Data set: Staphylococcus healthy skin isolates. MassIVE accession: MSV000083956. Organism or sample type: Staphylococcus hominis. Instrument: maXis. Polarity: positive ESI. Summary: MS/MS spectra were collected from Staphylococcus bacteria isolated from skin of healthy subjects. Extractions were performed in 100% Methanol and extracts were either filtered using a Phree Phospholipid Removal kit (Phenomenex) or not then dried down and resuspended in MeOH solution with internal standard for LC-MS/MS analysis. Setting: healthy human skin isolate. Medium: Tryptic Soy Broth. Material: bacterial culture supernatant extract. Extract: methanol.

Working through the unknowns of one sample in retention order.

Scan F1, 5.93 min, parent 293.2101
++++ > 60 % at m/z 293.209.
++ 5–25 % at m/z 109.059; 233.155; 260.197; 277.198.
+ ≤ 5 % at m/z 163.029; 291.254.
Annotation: Tentative composition C18H29O3+. A better scan would help confirm this.

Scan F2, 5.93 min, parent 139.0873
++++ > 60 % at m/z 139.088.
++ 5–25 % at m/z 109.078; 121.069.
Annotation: Likely formula C7H10N2O ([M+H]+, ion C7H11N2O+). A better scan would help confirm this. Estimated probability 0.83.
Assigned peaks: 139.088 = precursor; 109.078 = C6H9N2+
Structure candidates for C7H10N2O [M+H]+, most likely first: 4,4a,5,8-tetrahydro-2H-pyrido[2,3-d][1,3]oxazine, C1=CNC2=NCOCC2C1 (11%); 2-(1H-imidazol-2-yl)but-3-en-1-ol, C=CC(CO)c1ncc[nH]1 (6%); 2,3,6,7-tetrahydro-1H-pyrido[3,4-b][1,4]oxazine, C1=C2NCCOC2=CNC1 (5%); other (78%)

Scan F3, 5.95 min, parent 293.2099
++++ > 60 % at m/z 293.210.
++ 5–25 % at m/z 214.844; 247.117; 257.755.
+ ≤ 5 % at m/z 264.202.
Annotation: Tentative composition C18H29O3+. A better scan would help confirm this.

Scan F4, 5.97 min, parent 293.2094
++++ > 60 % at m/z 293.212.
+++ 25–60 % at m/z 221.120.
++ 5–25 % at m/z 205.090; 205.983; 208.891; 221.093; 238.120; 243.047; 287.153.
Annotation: Tentative composition C18H29O3+. A better scan would help confirm this.

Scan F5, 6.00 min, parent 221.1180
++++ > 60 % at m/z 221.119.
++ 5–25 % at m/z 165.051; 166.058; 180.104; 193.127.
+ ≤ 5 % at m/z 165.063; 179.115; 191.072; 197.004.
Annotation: Tentative composition C13H17O3+. A better scan would help confirm this.

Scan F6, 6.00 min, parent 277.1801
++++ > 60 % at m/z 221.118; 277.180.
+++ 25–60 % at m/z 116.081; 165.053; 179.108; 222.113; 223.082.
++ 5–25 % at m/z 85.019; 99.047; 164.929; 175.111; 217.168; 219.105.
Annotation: Tentative composition C17H25O3+. A better scan would help confirm this.

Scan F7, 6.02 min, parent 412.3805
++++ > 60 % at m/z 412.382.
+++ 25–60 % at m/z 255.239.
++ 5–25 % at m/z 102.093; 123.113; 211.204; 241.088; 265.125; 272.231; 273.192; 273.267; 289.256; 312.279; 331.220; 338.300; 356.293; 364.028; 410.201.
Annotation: Composition C25H50NO3+; not identified further. A better scan would help confirm this.

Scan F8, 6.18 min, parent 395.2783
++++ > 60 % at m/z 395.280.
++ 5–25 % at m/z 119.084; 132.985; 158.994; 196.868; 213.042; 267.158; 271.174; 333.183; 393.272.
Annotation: Tentative composition C21H40NaO5+. This ion alone may not settle the call.
